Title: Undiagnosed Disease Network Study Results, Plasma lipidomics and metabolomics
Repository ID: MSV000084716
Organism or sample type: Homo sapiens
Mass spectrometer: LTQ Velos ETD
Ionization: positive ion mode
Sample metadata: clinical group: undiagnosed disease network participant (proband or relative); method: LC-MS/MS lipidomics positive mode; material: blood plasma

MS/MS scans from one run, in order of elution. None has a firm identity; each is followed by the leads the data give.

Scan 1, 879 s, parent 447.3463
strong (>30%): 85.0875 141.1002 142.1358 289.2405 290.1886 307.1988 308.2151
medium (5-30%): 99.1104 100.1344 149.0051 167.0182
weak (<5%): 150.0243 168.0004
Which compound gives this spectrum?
Tentative composition C28H47O4+. This scan alone may not settle the call. Some main peaks are unassigned, so the spectrum may be mixed.

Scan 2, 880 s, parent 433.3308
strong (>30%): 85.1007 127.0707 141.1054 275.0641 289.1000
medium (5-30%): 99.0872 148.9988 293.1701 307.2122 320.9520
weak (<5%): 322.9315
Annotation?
Tentative composition C27H45O4+. This scan alone may not settle the call. Some main peaks are unassigned, so the spectrum may be mixed.

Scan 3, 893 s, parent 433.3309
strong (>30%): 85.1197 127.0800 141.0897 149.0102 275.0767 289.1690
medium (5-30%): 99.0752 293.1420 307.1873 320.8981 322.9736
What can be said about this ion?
Tentative composition C27H45O4+. This scan alone may not settle the call. Some main peaks are unassigned, so the spectrum may be mixed.

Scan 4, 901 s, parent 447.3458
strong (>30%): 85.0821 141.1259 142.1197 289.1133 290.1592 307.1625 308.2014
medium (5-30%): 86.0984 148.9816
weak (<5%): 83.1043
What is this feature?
Tentative composition C28H47O4+. This scan alone may not settle the call. Some main peaks are unassigned, so the spectrum may be mixed.

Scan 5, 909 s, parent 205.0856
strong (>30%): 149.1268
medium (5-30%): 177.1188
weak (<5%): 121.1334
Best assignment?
Tentative composition C12H13O3+. Some main peaks are unassigned, so the spectrum may be mixed.

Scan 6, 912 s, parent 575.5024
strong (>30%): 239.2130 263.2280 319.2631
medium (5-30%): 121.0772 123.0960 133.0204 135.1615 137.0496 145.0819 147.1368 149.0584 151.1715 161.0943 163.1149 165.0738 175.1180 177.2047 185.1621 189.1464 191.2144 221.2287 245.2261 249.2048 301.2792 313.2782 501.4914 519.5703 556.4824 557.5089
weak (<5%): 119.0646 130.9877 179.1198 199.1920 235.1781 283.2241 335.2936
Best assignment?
Tentative composition C37H67O4+.

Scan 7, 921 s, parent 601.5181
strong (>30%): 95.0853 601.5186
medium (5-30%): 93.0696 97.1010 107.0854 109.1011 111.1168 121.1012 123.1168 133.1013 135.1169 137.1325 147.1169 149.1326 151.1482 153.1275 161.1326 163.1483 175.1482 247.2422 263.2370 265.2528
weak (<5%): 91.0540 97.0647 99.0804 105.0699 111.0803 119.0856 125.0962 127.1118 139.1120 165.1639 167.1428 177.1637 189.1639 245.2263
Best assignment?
Ion C39H69O4+, likely [M+H-H2O]+ of C39H70O5; structure open.
Peak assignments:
  91.0540 = C7H7+
  93.0696 = C7H9+
  95.0853 = C7H11+
  97.0647 = C6H9O+
  97.1010 = C7H13+
  105.0699 = C8H9+
  107.0854 = C8H11+
  109.1011 = C8H13+
  111.0803 = C7H11O+
  111.1168 = C8H15+
  119.0856 = C9H11+
  121.1012 = C9H13+
  123.1168 = C9H15+
  125.0962 = C8H13O+
  133.1013 = C10H13+
  135.1169 = C10H15+
  137.1325 = C10H17+
  147.1169 = C11H15+
  149.1326 = C11H17+
  151.1482 = C11H19+
  153.1275 = C10H17O+
  161.1326 = C12H17+
  163.1483 = C12H19+
  165.1639 = C12H21+
  167.1428 = C11H19O+
  175.1482 = C13H19+
  177.1637 = C13H21+
  189.1639 = C14H21+
  245.2263 = C18H29+
  247.2422 = C18H31+
  263.2370 = C18H31O+
  265.2528 = C18H33O+
  601.5186 = C39H69O4+ (precursor)

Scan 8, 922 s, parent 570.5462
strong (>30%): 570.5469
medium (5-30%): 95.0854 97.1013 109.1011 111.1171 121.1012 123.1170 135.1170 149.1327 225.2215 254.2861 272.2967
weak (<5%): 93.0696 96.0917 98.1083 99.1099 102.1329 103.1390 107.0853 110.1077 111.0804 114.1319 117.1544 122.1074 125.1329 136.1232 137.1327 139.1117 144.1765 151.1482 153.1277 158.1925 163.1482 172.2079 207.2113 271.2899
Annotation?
By mass alone: 163.1482 C12H19+, 153.1277 C10H17O+, 151.1482 C11H19+, 149.1327 C11H17+, 137.1327 C10H17+, 135.1170 C10H15+, 125.1329 C9H17+, 123.1170 C9H15+, 121.1012 C9H13+, 111.1171 C8H15+, 109.1011 C8H13+, 107.0853 C8H11+, 97.1013 C7H13+, 95.0854 C7H11+, 93.0696 C7H9+.

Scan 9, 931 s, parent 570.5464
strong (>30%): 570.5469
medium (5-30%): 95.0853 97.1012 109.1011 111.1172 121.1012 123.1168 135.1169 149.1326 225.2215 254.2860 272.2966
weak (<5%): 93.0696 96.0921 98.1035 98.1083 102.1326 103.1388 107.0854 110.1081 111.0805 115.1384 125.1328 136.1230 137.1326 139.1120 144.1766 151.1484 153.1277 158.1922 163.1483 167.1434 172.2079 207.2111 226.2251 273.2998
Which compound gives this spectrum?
By mass alone: 163.1483 C12H19+, 153.1277 C10H17O+, 151.1484 C11H19+, 149.1326 C11H17+, 137.1326 C10H17+, 135.1169 C10H15+, 125.1328 C9H17+, 123.1168 C9H15+, 121.1012 C9H13+, 111.1172 C8H15+, 109.1011 C8H13+, 107.0854 C8H11+, 97.1012 C7H13+, 95.0853 C7H11+, 93.0696 C7H9+.

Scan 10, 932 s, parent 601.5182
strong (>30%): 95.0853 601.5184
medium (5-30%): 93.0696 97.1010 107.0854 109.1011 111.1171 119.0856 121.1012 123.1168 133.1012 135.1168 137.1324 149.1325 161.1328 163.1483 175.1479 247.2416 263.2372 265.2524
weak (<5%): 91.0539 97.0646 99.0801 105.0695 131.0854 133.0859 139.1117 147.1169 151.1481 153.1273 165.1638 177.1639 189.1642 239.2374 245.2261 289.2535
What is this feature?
Ion C39H69O4+, likely [M+H-H2O]+ of C39H70O5; structure open.
Peak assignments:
  91.0539 = C7H7+
  93.0696 = C7H9+
  95.0853 = C7H11+
  97.0646 = C6H9O+
  97.1010 = C7H13+
  99.0801 = C6H11O+
  105.0695 = C8H9+
  107.0854 = C8H11+
  109.1011 = C8H13+
  111.1171 = C8H15+
  119.0856 = C9H11+
  121.1012 = C9H13+
  123.1168 = C9H15+
  131.0854 = C10H11+
  133.1012 = C10H13+
  135.1168 = C10H15+
  137.1324 = C10H17+
  139.1117 = C9H15O+
  147.1169 = C11H15+
  149.1325 = C11H17+
  151.1481 = C11H19+
  153.1273 = C10H17O+
  161.1328 = C12H17+
  163.1483 = C12H19+
  165.1638 = C12H21+
  175.1479 = C13H19+
  177.1639 = C13H21+
  189.1642 = C14H21+
  239.2374 = C16H31O+
  245.2261 = C18H29+
  247.2416 = C18H31+
  263.2372 = C18H31O+
  265.2524 = C18H33O+
  289.2535 = C20H33O+
  601.5184 = C39H69O4+ (precursor)

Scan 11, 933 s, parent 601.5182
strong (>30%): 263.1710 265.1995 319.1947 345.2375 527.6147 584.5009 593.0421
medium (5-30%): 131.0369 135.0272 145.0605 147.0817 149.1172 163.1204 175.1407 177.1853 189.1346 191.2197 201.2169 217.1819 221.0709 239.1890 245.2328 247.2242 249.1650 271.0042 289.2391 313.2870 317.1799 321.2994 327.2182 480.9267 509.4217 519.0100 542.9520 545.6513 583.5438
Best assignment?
Tentative composition C39H69O4+. Some main peaks are unassigned, so the spectrum may be mixed.

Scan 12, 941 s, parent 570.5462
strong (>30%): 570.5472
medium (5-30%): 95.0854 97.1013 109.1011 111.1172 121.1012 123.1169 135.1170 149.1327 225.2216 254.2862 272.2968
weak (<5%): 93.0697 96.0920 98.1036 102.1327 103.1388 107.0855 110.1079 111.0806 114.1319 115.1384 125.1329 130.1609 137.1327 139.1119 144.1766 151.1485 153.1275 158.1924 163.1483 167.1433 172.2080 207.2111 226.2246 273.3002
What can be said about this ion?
By mass alone: 163.1483 C12H19+, 153.1275 C10H17O+, 151.1485 C11H19+, 149.1327 C11H17+, 137.1327 C10H17+, 135.1170 C10H15+, 125.1329 C9H17+, 123.1169 C9H15+, 121.1012 C9H13+, 111.1172 C8H15+, 109.1011 C8H13+, 107.0855 C8H11+, 97.1013 C7H13+, 95.0854 C7H11+, 93.0697 C7H9+.

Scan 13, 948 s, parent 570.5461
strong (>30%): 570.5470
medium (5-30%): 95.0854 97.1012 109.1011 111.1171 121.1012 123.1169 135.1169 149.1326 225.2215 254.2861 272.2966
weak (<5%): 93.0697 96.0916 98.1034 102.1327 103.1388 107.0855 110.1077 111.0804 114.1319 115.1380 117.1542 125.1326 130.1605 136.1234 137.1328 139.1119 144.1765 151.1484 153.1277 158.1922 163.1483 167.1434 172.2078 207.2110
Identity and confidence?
By mass alone: 163.1483 C12H19+, 153.1277 C10H17O+, 151.1484 C11H19+, 149.1326 C11H17+, 137.1328 C10H17+, 135.1169 C10H15+, 125.1326 C9H17+, 123.1169 C9H15+, 121.1012 C9H13+, 111.1171 C8H15+, 109.1011 C8H13+, 107.0855 C8H11+, 97.1012 C7H13+, 95.0854 C7H11+, 93.0697 C7H9+.

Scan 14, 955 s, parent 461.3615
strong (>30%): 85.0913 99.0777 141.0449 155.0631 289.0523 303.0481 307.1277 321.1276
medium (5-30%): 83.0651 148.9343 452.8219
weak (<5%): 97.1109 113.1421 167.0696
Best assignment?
Composition C29H49O4+; not identified further. This scan alone may not settle the call. Some main peaks are unassigned, so the spectrum may be mixed.

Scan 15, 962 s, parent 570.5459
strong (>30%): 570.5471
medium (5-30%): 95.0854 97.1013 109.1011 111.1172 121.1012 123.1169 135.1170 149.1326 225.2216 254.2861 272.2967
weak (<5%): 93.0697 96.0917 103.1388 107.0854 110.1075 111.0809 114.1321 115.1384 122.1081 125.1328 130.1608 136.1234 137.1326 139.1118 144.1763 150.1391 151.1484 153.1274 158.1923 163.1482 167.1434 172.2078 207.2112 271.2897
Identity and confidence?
By mass alone: 163.1482 C12H19+, 151.1484 C11H19+, 149.1326 C11H17+, 137.1326 C10H17+, 135.1170 C10H15+, 125.1328 C9H17+, 123.1169 C9H15+, 121.1012 C9H13+, 111.1172 C8H15+, 109.1011 C8H13+, 107.0854 C8H11+, 97.1013 C7H13+, 95.0854 C7H11+, 93.0697 C7H9+.
